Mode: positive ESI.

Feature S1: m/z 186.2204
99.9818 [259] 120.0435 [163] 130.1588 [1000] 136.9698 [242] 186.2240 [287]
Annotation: Tentative composition C12H28N+. Likely class: Organonitrogen compounds. RT 34.5 min.
Assigned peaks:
  130.1588 C8H20N+

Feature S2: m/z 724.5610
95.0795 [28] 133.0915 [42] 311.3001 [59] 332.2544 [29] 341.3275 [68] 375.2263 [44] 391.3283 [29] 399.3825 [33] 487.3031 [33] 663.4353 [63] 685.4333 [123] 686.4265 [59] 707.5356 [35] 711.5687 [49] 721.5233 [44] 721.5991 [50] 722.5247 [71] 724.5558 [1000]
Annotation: Precursor loses NH3 to 707.5356. No formula scored well. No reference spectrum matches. RT 34.6 min.

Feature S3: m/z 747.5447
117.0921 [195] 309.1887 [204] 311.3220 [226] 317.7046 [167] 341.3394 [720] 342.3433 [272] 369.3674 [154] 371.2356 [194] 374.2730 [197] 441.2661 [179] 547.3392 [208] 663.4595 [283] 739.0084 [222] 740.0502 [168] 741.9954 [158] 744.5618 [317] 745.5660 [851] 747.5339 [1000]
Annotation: Low-mass fragments fit 117.0921 C6H13O2+. No formula scored well. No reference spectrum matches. RT 34.4 min.

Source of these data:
Source: Bacteria (unidentified marine isolate)
Acquired on: micrOTOF-Q II
Medium: A1 liquid medium
Method: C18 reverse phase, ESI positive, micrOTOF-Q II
Extract: ethyl acetate
Insecticidal activity class: C
Material: bacterial culture extract
Dataset: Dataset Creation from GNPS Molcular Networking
